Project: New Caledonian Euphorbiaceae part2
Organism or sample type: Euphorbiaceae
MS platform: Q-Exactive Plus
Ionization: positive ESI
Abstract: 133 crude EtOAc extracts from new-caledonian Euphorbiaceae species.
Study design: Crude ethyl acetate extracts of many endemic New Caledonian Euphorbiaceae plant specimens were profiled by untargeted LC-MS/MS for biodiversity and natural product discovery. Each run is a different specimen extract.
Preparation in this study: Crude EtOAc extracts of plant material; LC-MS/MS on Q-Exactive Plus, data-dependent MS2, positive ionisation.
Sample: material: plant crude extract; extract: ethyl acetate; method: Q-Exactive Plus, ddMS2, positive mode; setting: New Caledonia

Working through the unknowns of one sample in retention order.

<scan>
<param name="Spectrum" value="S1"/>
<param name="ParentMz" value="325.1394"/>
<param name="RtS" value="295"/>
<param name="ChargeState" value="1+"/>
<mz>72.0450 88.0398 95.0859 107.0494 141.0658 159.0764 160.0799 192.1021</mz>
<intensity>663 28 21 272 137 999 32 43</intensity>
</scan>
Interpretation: Fragments with one fitting formula: 159.0764 C6H11N2O3+, 141.0658 C6H9N2O2+, 107.0494 C7H7O+, 72.0450 C3H6NO+.

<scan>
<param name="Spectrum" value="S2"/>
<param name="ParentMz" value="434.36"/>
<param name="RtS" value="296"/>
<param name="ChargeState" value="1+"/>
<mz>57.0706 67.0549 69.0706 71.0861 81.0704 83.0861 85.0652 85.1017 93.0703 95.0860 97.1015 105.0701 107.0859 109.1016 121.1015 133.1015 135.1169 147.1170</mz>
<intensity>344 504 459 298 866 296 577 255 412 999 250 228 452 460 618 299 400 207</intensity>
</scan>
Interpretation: Fragments with one fitting formula: 109.1016 C8H13+, 107.0859 C8H11+, 105.0701 C8H9+, 97.1015 C7H13+, 95.0860 C7H11+, 93.0703 C7H9+, 85.1017 C6H13+, 85.0652 C5H9O+, 83.0861 C6H11+, 81.0704 C6H9+, 71.0861 C5H11+, 69.0706 C5H9+, 67.0549 C5H7+, 57.0706 C4H9+.

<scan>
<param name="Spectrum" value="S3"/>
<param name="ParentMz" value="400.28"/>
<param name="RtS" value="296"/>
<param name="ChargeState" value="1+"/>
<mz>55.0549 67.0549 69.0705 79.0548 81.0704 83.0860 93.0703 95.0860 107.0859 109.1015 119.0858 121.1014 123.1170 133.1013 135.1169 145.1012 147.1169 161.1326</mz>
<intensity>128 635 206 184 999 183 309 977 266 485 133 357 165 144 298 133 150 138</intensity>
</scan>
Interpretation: Fragments with one fitting formula: 119.0858 C9H11+, 109.1015 C8H13+, 107.0859 C8H11+, 95.0860 C7H11+, 93.0703 C7H9+, 83.0860 C6H11+, 81.0704 C6H9+, 79.0548 C6H7+, 69.0705 C5H9+, 67.0549 C5H7+, 55.0549 C4H7+.

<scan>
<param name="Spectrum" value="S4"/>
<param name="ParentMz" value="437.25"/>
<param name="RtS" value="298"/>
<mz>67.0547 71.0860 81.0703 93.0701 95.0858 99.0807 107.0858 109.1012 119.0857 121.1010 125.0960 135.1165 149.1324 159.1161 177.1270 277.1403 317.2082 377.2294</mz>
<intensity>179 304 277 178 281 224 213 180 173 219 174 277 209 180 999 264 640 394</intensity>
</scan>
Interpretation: Fragments with one fitting formula: 119.0857 C9H11+, 109.1012 C8H13+, 107.0858 C8H11+, 99.0807 C6H11O+, 95.0858 C7H11+, 93.0701 C7H9+, 81.0703 C6H9+, 71.0860 C5H11+, 67.0547 C5H7+.

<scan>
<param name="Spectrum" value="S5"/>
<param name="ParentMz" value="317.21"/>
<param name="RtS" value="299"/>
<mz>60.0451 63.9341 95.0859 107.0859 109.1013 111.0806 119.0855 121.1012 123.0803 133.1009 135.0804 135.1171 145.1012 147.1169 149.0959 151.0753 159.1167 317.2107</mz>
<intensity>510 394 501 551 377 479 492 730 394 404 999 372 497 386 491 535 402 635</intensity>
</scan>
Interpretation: Fragments with one fitting formula: 119.0855 C9H11+, 111.0806 C7H11O+, 109.1013 C8H13+, 107.0859 C8H11+, 95.0859 C7H11+, 60.0451 C2H6NO+.

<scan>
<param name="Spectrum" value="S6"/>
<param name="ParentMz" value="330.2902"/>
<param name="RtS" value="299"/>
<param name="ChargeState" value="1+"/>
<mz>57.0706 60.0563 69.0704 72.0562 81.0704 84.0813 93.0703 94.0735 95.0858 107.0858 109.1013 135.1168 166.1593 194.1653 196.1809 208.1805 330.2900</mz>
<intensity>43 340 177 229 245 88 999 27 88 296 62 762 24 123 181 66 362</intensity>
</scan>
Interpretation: Fragments with one fitting formula: 109.1013 C8H13+, 107.0858 C8H11+, 95.0858 C7H11+, 93.0703 C7H9+, 84.0813 C5H10N+, 81.0704 C6H9+, 69.0704 C5H9+.

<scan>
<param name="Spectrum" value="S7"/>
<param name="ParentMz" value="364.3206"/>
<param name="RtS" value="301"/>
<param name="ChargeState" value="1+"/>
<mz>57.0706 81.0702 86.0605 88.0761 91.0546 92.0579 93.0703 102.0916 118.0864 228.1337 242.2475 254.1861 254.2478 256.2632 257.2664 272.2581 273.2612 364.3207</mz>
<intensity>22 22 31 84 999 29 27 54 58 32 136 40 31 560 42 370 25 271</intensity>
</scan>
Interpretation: Fragments with one fitting formula: 118.0864 C5H12NO2+, 102.0916 C5H12NO+, 91.0546 C7H7+, 88.0761 C4H10NO+. Commonly read as 91.0546 (benzyl or tropylium), though other structures fit.

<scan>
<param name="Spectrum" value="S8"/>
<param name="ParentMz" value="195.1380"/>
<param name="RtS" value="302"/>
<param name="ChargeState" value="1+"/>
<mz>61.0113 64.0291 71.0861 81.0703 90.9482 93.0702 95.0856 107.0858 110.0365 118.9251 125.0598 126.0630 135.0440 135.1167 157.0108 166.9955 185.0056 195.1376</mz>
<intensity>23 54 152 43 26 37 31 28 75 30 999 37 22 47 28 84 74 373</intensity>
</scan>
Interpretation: Fragments with one fitting formula: 125.0598 C7H9O2+, 71.0861 C5H11+.

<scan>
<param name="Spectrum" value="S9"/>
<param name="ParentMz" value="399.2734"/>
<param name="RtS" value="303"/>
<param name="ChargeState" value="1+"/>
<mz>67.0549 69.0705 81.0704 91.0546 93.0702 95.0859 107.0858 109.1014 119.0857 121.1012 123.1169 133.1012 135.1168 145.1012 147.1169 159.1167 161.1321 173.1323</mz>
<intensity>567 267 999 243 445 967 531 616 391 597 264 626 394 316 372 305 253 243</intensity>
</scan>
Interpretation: Fragments with one fitting formula: 173.1323 C13H17+, 119.0857 C9H11+, 109.1014 C8H13+, 107.0858 C8H11+, 95.0859 C7H11+, 93.0702 C7H9+, 91.0546 C7H7+, 81.0704 C6H9+, 69.0705 C5H9+, 67.0549 C5H7+. Commonly read as 91.0546 (benzyl or tropylium), though other structures fit.

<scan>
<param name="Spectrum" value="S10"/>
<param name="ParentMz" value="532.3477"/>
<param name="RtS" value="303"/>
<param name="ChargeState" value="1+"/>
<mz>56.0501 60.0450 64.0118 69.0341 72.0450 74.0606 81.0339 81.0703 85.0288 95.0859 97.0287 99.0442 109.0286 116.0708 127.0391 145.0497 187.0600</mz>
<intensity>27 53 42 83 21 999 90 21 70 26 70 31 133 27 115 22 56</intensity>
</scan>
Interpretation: Fragments with one fitting formula: 127.0391 C6H7O3+, 109.0286 C6H5O2+, 97.0287 C5H5O2+, 85.0288 C4H5O2+, 81.0339 C5H5O+, 74.0606 C3H8NO+, 69.0341 C4H5O+, 60.0450 C2H6NO+.

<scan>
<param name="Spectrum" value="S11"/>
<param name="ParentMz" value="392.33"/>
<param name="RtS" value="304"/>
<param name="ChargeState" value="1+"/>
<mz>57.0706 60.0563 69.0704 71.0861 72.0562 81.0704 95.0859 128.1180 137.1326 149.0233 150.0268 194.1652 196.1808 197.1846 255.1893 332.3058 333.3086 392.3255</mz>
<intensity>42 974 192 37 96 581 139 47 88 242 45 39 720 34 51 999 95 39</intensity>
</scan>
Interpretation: Fragments with one fitting formula: 137.1326 C10H17+, 95.0859 C7H11+, 81.0704 C6H9+, 69.0704 C5H9+.

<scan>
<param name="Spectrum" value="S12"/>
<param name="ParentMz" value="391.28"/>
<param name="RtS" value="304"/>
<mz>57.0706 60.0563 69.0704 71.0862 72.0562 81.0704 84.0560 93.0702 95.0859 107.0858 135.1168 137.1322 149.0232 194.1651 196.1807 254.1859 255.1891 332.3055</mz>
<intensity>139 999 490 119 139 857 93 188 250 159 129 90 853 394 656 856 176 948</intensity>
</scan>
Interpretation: Fragments with one fitting formula: 137.1322 C10H17+, 107.0858 C8H11+, 95.0859 C7H11+, 93.0702 C7H9+, 84.0560 C3H6N3+, 81.0704 C6H9+, 71.0862 C5H11+, 69.0704 C5H9+, 57.0706 C4H9+.

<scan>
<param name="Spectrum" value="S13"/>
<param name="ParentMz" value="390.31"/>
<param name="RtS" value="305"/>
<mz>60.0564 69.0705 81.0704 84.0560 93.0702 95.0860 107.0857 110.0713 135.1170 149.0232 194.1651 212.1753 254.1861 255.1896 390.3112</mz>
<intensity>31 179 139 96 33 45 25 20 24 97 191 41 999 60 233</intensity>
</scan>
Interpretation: Fragments with one fitting formula: 84.0560 C3H6N3+, 81.0704 C6H9+, 69.0705 C5H9+.

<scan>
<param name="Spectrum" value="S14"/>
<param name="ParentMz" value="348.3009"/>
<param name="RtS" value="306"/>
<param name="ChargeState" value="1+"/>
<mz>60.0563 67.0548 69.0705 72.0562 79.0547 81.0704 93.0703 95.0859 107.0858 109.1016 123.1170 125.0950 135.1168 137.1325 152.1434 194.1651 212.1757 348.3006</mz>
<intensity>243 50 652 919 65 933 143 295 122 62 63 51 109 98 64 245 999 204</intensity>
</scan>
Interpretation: Fragments with one fitting formula: 152.1434 C10H18N+, 137.1325 C10H17+, 109.1016 C8H13+, 107.0858 C8H11+, 95.0859 C7H11+, 93.0703 C7H9+, 81.0704 C6H9+, 79.0547 C6H7+, 69.0705 C5H9+, 67.0548 C5H7+.

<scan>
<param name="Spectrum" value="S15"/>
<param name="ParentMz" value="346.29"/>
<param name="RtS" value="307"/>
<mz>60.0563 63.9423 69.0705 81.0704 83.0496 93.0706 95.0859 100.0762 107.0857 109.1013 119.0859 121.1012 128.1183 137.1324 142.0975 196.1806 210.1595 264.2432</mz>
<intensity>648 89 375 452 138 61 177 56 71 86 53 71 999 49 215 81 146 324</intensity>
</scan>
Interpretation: Fragments with one fitting formula: 142.0975 C6H12N3O+, 128.1183 C6H14N3+, 119.0859 C9H11+, 109.1013 C8H13+, 107.0857 C8H11+, 100.0762 C5H10NO+, 95.0859 C7H11+, 93.0706 C7H9+, 83.0496 C5H7O+, 81.0704 C6H9+, 69.0705 C5H9+.
